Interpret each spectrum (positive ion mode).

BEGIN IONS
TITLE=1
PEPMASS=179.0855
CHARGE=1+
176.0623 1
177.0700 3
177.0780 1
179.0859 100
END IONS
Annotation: Composition C14H11+; not identified further. Retention 11.9 min. CE 55.

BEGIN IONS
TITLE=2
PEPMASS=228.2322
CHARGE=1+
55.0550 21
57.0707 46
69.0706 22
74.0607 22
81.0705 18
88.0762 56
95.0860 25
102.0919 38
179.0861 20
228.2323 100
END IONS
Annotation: [M+H]+ of C14H29NO; probably Tetradecanamide, CCCCCCCCCCCCCC(N)=O or a near isomer. Confidence 0.88. Retention 11.9 min. CE 55.
Peaks: 55.0550 C4H7+ | 57.0707 C4H9+ | 69.0706 C5H9+ | 74.0607 C3H8NO+ | 81.0705 C6H9+ | 88.0762 C4H10NO+ | 95.0860 C7H11+ | 102.0919 C5H12NO+ | 228.2323 C14H30NO+ (precursor)
Structure candidates for C14H29NO [M+H]+, most likely first: 0.88 Tetradecanamide, CCCCCCCCCCCCCC(N)=O | 0.12 not listed

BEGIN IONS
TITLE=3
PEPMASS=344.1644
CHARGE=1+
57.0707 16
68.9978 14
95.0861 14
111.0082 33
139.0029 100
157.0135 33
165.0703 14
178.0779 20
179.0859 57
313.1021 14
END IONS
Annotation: Fragments with one fitting formula: 111.0082 C5H3O3+, 95.0861 C7H11+. Retention 11.9 min. CE 55.

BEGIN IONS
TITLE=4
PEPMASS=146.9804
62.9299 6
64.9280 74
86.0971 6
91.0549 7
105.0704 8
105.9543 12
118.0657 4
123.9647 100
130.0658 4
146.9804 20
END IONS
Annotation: Reads as inorganic or metal-containing ion. Confidence 0.80. Retention 11.9 min. CE 55.

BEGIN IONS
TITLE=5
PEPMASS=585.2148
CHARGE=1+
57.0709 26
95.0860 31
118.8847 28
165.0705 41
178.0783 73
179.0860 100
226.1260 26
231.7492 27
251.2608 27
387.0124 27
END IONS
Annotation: Likely formula C35H34N2O4 ([M+K]+, ion C35H34KN2O4+). Another ion of the same compound would help confirm this. Confidence 0.81. Retention 11.9 min. CE 55.
Peaks: 57.0709 C4H9+ | 95.0860 C7H11+ | 165.0705 C13H9+ | 178.0783 C14H10+• | 179.0860 C14H11+

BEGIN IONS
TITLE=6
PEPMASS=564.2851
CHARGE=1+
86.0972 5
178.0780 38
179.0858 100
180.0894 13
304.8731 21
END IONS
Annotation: Best ion formula, uncertain: C35H38N3O4+. Another ion of the same compound would help confirm this. Confidence 0.85. Retention 11.9 min. CE 55.
Peaks: 86.0972 C5H12N+ | 178.0780 C14H10+• | 179.0858 C14H11+

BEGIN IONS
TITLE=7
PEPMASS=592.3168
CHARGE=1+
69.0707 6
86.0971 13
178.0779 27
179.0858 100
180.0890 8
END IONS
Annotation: Fragments with one fitting formula: 86.0971 C5H12N+. Formula candidates: C37H42N3O4+ (score 0.31, explains 65%). Retention 11.9 min. CE 55.

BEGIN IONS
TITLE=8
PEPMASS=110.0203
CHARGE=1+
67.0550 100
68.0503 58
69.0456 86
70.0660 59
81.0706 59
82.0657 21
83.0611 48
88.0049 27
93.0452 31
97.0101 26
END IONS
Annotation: Unassigned. Retention 11.9 min. CE 55.

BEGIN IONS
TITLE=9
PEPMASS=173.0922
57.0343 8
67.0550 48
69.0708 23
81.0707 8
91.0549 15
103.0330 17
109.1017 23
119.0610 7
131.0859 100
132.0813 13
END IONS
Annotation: Best ion formula, uncertain: C7H13N2O3+. This spectrum alone may not be enough to confirm it. Some main peaks are unassigned, so the spectrum may be mixed. Retention 11.9 min. CE 55.

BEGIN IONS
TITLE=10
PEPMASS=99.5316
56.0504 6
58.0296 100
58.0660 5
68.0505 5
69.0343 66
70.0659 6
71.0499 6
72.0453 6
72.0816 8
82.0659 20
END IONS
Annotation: Unknown. The spectrum may be mixed. Retention 11.9 min. CE 55.

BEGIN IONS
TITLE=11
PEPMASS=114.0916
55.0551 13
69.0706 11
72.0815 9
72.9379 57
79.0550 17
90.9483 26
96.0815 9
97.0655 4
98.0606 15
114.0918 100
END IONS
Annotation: Composition C6H12NO+; not identified further. Retention 12.0 min. CE 55.

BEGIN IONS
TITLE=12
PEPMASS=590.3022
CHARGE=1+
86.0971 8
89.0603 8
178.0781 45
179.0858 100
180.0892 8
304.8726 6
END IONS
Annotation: Best ion formula, uncertain: C37H40N3O4+. Confidence 0.68. Retention 12.0 min. CE 55.
Peaks: 86.0971 C5H12N+ | 178.0781 C14H10+• | 179.0858 C14H11+
Structure candidates for C37H39N3O4 [M+H]+, most likely first: 0.09 CN(CCCNC(=O)OCC1c2ccccc2-c2ccccc21)CCCNC(=O)OCC1c2ccccc2-c2ccccc21 (in silico) | 0.05 O=C(NCCCCNCCCNC(=O)OCC1c2ccccc2-c2ccccc21)OCC1c2ccccc2-c2ccccc21 (in silico) | 0.03 NCCCNCCCCN(C(=O)OCC1c2ccccc2-c2ccccc21)C(=O)OCC1c2ccccc2-c2ccccc21 | 0.83 not listed

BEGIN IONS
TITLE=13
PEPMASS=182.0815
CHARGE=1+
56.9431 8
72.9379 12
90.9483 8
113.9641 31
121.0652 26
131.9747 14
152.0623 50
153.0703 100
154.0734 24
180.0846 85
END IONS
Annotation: Composition C9H12NO3+; not identified further. Some main peaks are unassigned, so the spectrum may be mixed. Retention 12.0 min. CE 55.

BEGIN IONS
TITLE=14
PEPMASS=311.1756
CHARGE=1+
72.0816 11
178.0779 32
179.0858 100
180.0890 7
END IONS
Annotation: Tentatively NCCCCNC(=O)OCC1c2ccccc2-c2ccccc21 or a related isomer (C19H22N2O2, [M+H]+). Likely class: Fluorenes. Confidence 0.52. Retention 12.0 min. CE 55.
Peaks: 72.0816 C4H10N+ | 178.0779 C14H10+• | 179.0858 C14H11+
Structure candidates for C19H22N2O2 [M+H]+, most likely first: 0.46 NCCCCNC(=O)OCC1c2ccccc2-c2ccccc21 | 0.54 not listed

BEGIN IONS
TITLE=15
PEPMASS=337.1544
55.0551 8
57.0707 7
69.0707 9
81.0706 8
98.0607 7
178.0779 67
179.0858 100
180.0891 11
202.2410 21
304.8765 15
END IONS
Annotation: Best ion formula, uncertain: C20H21N2O3+. Confidence 0.51. Retention 12.0 min. CE 55.
Peaks: 55.0551 C4H7+ | 57.0707 C4H9+ | 69.0707 C5H9+ | 81.0706 C6H9+ | 98.0607 C5H8NO+ | 178.0779 C14H10+• | 179.0858 C14H11+

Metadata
Sample origin: Bacteroides thetaiotaomicron
MS platform: Thermo Q-Exactive HF
Sample: treatment: 13C-labelled inulin tracer; strain: ATCC 29148; time: 24 h; method: Fmoc-derivatization-LC-HRMS; material: microbial cells
Title: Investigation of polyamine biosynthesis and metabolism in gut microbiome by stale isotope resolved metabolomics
